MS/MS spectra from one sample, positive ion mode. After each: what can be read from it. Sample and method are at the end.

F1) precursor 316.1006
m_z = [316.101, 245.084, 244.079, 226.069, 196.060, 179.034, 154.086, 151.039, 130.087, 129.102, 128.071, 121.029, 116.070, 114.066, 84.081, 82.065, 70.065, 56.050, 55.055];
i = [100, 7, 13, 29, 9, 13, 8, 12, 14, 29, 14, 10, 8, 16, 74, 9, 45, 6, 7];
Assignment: Likely N-Acetylmuramic Acid, CC(=O)NC1C(O)OC(CO)C(O)C1OC(C)C(=O)O (C11H19NO8, [M+Na]+). Class: Organooxygen compounds. Confidence 0.75. Elutes at 24 s.
Ranked candidates for C11H19NO8 [M+Na]+: N-Acetylmuramic Acid, CC(=O)NC1C(O)OC(CO)C(O)C1OC(C)C(=O)O (0.86) | other (0.14)
Peaks: 55.055 C4H7+ | 56.050 C3H6N+ | 70.065 C4H8N+ | 82.065 C5H8N+ | 84.081 C5H10N+ | 116.070 C5H10NO2+ | 121.029 C7H5O2+ | 128.071 C6H10NO2+ | 130.087 C6H12NO2+ | 151.039 C8H7O3+ | 154.086 C8H12NO2+ | 179.034 C9H7O4+ | 196.060 C9H10NO4+ | 226.069 C8H13NNaO5+ loss of C3H6O3 | 244.079 C8H15NNaO6+ loss of C3H4O2 | 316.101 precursor

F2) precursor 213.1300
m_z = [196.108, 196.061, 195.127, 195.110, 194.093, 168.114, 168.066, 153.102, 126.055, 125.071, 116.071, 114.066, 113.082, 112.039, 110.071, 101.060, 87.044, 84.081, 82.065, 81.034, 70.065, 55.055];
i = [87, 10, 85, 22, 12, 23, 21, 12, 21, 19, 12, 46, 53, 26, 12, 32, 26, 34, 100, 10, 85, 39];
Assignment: Small ions: 81.034 C5H5O+, 55.055 C4H7+. Formula: undetermined. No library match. Elutes at 24 s.

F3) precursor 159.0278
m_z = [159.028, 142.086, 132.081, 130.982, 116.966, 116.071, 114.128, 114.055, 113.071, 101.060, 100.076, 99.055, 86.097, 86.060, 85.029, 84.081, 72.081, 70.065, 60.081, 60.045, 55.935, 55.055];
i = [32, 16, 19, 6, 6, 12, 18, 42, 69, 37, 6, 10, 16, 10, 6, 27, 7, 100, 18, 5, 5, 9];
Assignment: Small ions: 85.029 C4H5O2+, 55.055 C4H7+. Formula: undetermined. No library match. Elutes at 24 s.

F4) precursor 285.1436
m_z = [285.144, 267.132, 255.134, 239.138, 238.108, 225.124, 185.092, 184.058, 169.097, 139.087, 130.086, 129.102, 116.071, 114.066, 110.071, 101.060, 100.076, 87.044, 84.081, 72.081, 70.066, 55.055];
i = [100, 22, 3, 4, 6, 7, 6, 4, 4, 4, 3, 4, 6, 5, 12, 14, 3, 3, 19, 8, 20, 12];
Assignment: Likely formula C13H20N2O5 ([M+H]+, ion C13H21N2O5+). Confidence 0.73. Elutes at 25 s.
Peaks: 55.055 C4H7+ | 70.066 C4H8N+ | 72.081 C4H10N+ | 84.081 C5H10N+ | 87.044 C4H7O2+ | 100.076 C5H10NO+ | 101.060 C5H9O2+ | 116.071 C5H10NO2+ | 129.102 C6H13N2O+ | 130.086 C6H12NO2+ | 139.087 C7H11N2O+ | 169.097 C8H13N2O2+ | 185.092 C8H13N2O3+ | 225.124 C11H17N2O3+ loss of C2H4O2 | 239.138 C12H19N2O3+ loss of CH2O2 | 255.134 C12H19N2O4+ loss of CH2O | 285.144 precursor

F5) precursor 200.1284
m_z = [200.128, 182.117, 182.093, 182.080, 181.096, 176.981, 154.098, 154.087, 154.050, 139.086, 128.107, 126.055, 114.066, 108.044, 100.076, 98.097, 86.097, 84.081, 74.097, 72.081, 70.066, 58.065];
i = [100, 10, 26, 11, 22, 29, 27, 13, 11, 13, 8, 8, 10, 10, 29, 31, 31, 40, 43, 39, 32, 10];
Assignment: Likely formula C10H17NO3 ([M+H]+, ion C10H18NO3+). Confidence 0.72. Elutes at 25 s.
Peaks: 58.065 C3H8N+ | 70.066 C4H8N+ | 72.081 C4H10N+ | 74.097 C4H12N+ | 84.081 C5H10N+ | 86.097 C5H12N+ | 98.097 C6H12N+ | 100.076 C5H10NO+ | 108.044 C6H6NO+ loss of C4H12O2 | 126.055 C6H8NO2+ loss of C4H10O | 128.107 C7H14NO+ loss of C3H4O2 | 154.087 C8H12NO2+ loss of C2H6O | 182.093 C10H14O3+• | 182.117 C10H16NO2+ loss of H2O | 200.128 precursor

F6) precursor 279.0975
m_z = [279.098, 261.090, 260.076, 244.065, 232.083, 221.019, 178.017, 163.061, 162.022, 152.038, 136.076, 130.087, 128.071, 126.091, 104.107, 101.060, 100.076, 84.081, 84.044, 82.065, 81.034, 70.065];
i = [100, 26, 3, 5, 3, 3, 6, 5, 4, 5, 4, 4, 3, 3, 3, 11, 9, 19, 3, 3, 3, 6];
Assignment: Best ion formula, uncertain: C13H15N2O5+. Another ion of the same compound would help confirm this. Confidence 0.58. Elutes at 26 s.
Peaks: 70.065 C4H8N+ | 81.034 C5H5O+ | 82.065 C5H8N+ | 84.044 C4H6NO+ | 84.081 C5H10N+ | 100.076 C5H10NO+ | 101.060 C5H9O2+ | 126.091 C7H12NO+ | 128.071 C6H10NO2+ | 136.076 C8H10NO+ | 221.019 C9H5N2O5+ loss of C4H10 | 279.098 precursor

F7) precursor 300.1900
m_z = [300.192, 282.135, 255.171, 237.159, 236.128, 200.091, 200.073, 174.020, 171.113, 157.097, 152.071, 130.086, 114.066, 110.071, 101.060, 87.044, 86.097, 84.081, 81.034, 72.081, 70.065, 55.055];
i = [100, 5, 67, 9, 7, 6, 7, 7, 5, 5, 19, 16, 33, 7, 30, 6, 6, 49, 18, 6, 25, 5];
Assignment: Small ions: 171.113 C8H15N2O2+, 157.097 C7H13N2O2+, 152.071 C8H10NO2+, 110.071 C5H8N3+, 101.060 C5H9O2+, 87.044 C4H7O2+, 86.097 C5H12N+, 84.081 C5H10N+, 81.034 C5H5O+, 72.081 C4H10N+, 70.065 C4H8N+. Often a marker: 84.081 (lysine or pipecolate immonium), 70.065 (proline immonium); isomers are possible. Formula: undetermined. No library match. Elutes at 26 s.

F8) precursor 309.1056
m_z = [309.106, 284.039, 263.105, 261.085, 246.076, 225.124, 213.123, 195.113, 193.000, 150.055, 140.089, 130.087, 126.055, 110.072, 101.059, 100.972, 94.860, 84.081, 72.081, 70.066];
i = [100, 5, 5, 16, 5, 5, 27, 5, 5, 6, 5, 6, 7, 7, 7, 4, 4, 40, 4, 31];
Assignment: Best ion formula, uncertain: C12H18N2NaO6+. Another ion of the same compound would help confirm this. Confidence 0.63. Elutes at 26 s.
Peaks: 70.066 C4H8N+ | 72.081 C4H10N+ | 84.081 C5H10N+ | 101.059 C5H9O2+ | 126.055 C6H8NO2+ | 130.087 C6H12NO2+ | 150.055 C8H8NO2+ | 195.113 C10H15N2O2+ | 213.123 C10H17N2O3+ loss of C2HNaO3 | 261.085 C11H14N2NaO4+ loss of CH4O2 | 309.106 precursor

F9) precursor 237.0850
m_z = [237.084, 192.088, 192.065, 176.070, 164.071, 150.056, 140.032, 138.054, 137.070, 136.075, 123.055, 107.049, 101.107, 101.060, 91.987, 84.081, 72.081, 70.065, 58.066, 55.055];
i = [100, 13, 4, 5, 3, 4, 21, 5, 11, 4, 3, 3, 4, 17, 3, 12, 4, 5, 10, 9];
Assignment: Best ion formula, uncertain: C9H14N2NaO4+. Class: Carboxylic acids and derivatives. Confidence 0.70. Elutes at 27 s.
Peaks: 55.055 C4H7+ | 58.066 C3H8N+ | 70.065 C4H8N+ | 72.081 C4H10N+ | 84.081 C5H10N+ | 101.060 C5H9O2+ | 101.107 C5H13N2+ | 107.049 C7H7O+ | 123.055 C6H7N2O+ | 136.075 C8H10NO+ | 137.070 C7H9N2O+ | 138.054 C7H8NO2+ loss of C2H6NNaO2 | 140.032 C4H7NNaO3+ loss of C5H7NO | 150.056 C8H8NO2+ loss of CH6NNaO2 | 164.071 C9H10NO2+ loss of H4NNaO2 | 237.084 precursor

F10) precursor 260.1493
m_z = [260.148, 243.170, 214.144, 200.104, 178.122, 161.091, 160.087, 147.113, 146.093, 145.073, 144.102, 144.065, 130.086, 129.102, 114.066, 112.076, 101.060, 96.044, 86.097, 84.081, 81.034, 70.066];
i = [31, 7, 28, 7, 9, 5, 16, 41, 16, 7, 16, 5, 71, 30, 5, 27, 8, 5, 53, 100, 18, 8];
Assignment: Best ion formula, uncertain: C12H22NO5+. Confidence 0.74. Elutes at 27 s.
Peaks: 70.066 C4H8N+ | 81.034 C5H5O+ | 84.081 C5H10N+ | 86.097 C5H12N+ | 96.044 C5H6NO+ | 101.060 C5H9O2+ | 112.076 C6H10NO+ | 130.086 C6H12NO2+ | 144.065 C6H10NO3+ | 144.102 C7H14NO2+ | 178.122 C11H16NO+ loss of CH6O4 | 214.144 C11H20NO3+ loss of CH2O2 | 260.148 precursor

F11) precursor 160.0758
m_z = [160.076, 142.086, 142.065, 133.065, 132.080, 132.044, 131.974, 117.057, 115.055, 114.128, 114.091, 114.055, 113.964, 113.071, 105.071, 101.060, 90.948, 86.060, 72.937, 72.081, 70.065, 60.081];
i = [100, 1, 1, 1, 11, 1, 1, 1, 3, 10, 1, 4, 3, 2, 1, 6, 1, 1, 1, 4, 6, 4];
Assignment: Likely formula C10H9NO ([M+H]+, ion C10H10NO+). Elutes at 28 s.

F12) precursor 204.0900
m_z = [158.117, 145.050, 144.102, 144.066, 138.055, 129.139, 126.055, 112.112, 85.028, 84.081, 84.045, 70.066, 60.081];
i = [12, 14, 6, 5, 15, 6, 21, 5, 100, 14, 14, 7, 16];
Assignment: Small ions: 138.055 C7H8NO2+, 112.112 C7H14N+, 84.081 C5H10N+, 84.045 C4H6NO+, 70.066 C4H8N+, 60.081 C3H10N+. Formula: undetermined. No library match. Elutes at 28 s.

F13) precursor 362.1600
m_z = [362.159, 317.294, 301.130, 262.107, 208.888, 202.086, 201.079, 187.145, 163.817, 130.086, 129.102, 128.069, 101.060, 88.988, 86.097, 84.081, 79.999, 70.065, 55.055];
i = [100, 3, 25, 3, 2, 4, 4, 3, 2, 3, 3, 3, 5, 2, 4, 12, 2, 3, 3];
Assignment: Small ions: 130.086 C6H12NO2+, 129.102 C6H13N2O+, 101.060 C5H9O2+, 86.097 C5H12N+, 84.081 C5H10N+, 70.065 C4H8N+, 55.055 C4H7+. Often a marker: 86.097 (leucine or isoleucine immonium), 84.081 (lysine or pipecolate immonium); isomers are possible. Formula: undetermined. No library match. Elutes at 29 s.

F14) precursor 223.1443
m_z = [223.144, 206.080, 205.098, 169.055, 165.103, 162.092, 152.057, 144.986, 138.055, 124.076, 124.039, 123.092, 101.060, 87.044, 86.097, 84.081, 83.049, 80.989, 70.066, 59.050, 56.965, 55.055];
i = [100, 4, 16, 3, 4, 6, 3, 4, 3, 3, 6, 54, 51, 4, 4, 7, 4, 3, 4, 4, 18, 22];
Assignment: Best ion formula, uncertain: C12H19N2O2+. Confidence 0.84. Elutes at 29 s.
Peaks: 55.055 C4H7+ | 59.050 C3H7O+ | 70.066 C4H8N+ | 83.049 C5H7O+ | 84.081 C5H10N+ | 86.097 C5H12N+ | 87.044 C4H7O2+ | 101.060 C5H9O2+ | 123.092 C7H11N2+ | 124.039 C6H6NO2+ loss of C6H13N | 124.076 C7H10NO+ loss of C5H9NO | 138.055 C7H8NO2+ loss of C5H11N | 162.092 C10H12NO+ loss of C2H7NO | 165.103 C9H13N2O+ loss of C3H6O | 223.144 precursor

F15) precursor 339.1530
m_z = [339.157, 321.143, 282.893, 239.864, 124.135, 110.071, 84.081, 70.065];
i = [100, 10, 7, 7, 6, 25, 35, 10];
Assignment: Best ion formula, uncertain: C16H23N2O6+. A better scan would help confirm this. Confidence 0.61. Elutes at 29 s.
Peaks: 70.065 C4H8N+ | 84.081 C5H10N+ | 321.143 C16H21N2O5+ loss of H2O | 339.157 precursor

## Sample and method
Sample origin: Rattus
Mass spectrometer: Q Exactive
Preparation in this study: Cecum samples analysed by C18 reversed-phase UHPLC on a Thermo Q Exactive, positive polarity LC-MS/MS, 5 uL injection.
Material: cecum
Method: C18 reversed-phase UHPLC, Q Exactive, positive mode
Dataset: SEED - Rat Cecum
